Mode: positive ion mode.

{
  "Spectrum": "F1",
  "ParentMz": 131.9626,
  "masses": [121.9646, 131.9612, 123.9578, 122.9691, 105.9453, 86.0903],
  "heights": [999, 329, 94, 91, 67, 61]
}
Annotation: Likely inorganic or metal-containing ion. Confidence 0.80. Elutes at 9.3 min.

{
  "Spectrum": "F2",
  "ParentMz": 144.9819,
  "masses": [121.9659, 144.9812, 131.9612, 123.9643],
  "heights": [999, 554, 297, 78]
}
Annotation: Likely inorganic or metal-containing ion. Confidence 0.80. Elutes at 9.3 min.

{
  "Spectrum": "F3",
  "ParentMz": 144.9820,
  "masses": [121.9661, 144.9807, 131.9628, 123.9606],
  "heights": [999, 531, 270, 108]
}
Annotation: Likely inorganic or metal-containing ion. Confidence 0.80. Elutes at 9.3 min.

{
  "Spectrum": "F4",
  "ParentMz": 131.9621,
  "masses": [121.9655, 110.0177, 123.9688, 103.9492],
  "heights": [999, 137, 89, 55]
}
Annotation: Likely inorganic or metal-containing ion. This scan alone may not settle the call. Confidence 0.78. Elutes at 9.3 min.

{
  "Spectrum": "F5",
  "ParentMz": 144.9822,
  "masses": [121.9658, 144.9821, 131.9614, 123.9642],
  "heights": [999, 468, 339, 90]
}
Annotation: Likely inorganic or metal-containing ion. Confidence 0.80. Elutes at 9.3 min.

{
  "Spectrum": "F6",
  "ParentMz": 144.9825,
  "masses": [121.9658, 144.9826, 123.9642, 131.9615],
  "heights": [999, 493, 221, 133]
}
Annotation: Likely inorganic or metal-containing ion. Confidence 0.80. Elutes at 9.3 min.

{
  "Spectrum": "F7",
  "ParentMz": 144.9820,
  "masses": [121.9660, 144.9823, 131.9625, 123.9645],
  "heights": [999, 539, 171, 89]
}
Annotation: Likely inorganic or metal-containing ion. Confidence 0.80. Elutes at 9.3 min.

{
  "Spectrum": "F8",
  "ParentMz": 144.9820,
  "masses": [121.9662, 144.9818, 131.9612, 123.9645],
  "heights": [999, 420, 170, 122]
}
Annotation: Likely inorganic or metal-containing ion. Confidence 0.80. Elutes at 9.3 min.

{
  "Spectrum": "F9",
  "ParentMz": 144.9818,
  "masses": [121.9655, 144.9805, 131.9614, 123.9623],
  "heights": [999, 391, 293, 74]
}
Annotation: Likely inorganic or metal-containing ion. Confidence 0.80. Elutes at 9.3 min.

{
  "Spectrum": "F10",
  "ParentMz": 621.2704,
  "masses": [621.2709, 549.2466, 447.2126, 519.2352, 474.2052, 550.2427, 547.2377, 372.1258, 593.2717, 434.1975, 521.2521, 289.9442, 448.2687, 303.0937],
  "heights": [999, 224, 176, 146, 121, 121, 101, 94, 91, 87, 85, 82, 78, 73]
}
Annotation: Neutral losses: CO to 593.2717. Elutes at 9.3 min.

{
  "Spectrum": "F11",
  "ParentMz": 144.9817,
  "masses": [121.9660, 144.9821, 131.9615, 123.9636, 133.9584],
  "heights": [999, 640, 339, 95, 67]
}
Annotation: Likely inorganic or metal-containing ion. Confidence 0.80. Elutes at 9.3 min.

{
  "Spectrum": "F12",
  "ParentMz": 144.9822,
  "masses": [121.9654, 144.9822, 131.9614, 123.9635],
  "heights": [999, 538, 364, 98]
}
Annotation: Likely inorganic or metal-containing ion. Confidence 0.80. Elutes at 9.4 min.

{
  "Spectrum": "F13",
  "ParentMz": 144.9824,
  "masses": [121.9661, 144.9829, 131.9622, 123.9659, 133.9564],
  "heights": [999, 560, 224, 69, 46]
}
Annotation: Likely inorganic or metal-containing ion. Confidence 0.80. Elutes at 9.4 min.

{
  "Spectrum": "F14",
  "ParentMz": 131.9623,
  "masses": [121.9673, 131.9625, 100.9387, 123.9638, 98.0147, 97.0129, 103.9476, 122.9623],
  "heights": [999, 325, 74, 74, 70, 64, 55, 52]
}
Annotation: Likely inorganic or metal-containing ion. This scan alone may not settle the call. Confidence 0.78. Elutes at 9.4 min.

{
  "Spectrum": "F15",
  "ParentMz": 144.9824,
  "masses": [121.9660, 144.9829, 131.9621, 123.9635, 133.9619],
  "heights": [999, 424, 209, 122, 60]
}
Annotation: Likely inorganic or metal-containing ion. Confidence 0.80. Elutes at 9.4 min.

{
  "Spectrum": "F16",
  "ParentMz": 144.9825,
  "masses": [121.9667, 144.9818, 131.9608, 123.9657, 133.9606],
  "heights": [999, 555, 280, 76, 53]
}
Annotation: Likely inorganic or metal-containing ion. Confidence 0.80. Elutes at 9.4 min.

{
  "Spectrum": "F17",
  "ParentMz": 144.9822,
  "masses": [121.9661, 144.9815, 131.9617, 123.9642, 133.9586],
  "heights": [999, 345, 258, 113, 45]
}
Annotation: Likely inorganic or metal-containing ion. Confidence 0.80. Elutes at 9.4 min.

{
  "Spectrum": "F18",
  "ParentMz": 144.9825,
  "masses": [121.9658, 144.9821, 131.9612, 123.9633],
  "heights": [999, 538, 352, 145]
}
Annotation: Likely inorganic or metal-containing ion. Confidence 0.80. Elutes at 9.4 min.

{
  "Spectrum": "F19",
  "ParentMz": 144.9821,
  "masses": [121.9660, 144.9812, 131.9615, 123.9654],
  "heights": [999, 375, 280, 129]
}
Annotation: Likely inorganic or metal-containing ion. Confidence 0.80. Elutes at 9.4 min.

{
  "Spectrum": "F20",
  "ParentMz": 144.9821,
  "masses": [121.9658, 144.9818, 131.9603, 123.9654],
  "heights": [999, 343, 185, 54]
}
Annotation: Likely inorganic or metal-containing ion. Confidence 0.80. Elutes at 9.4 min.

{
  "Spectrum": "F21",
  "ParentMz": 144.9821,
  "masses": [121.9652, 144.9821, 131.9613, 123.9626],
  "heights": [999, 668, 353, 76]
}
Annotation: Likely inorganic or metal-containing ion. Confidence 0.80. Elutes at 9.4 min.

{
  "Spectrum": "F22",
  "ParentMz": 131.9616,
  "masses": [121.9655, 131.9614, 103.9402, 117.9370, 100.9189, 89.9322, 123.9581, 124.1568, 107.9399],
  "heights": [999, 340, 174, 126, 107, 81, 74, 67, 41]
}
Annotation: Likely inorganic or metal-containing ion. This scan alone may not settle the call. Confidence 0.78. Elutes at 9.5 min.

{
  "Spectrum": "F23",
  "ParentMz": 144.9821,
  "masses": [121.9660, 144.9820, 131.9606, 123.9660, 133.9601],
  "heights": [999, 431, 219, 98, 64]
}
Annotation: Likely inorganic or metal-containing ion. Confidence 0.80. Elutes at 9.5 min.

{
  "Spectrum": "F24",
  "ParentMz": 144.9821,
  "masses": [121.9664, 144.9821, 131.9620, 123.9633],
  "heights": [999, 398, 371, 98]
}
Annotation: Likely inorganic or metal-containing ion. Confidence 0.80. Elutes at 9.5 min.

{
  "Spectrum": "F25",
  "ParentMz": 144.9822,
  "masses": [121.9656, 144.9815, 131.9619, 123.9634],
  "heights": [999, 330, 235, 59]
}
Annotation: Likely inorganic or metal-containing ion. Confidence 0.80. Elutes at 9.5 min.

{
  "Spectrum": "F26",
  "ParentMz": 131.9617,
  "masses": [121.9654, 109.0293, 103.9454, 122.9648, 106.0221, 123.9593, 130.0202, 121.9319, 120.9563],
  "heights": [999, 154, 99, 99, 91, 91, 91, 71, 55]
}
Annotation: Likely inorganic or metal-containing ion. This scan alone may not settle the call. Confidence 0.71. Elutes at 9.5 min.

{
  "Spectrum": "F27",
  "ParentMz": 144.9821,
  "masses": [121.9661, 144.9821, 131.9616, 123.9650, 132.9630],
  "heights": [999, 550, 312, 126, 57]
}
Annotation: Likely inorganic or metal-containing ion. Confidence 0.80. Elutes at 9.5 min.

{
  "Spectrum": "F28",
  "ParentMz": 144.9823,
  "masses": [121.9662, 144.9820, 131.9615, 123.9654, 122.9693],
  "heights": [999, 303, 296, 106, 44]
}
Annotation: Likely inorganic or metal-containing ion. Confidence 0.80. Elutes at 9.5 min.

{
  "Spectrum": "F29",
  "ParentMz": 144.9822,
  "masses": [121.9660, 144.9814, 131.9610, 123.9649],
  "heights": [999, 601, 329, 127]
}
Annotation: Likely inorganic or metal-containing ion. Confidence 0.80. Elutes at 9.5 min.

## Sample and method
Source: Citrus sinensis
Acquired on: maXis 4G
Sample: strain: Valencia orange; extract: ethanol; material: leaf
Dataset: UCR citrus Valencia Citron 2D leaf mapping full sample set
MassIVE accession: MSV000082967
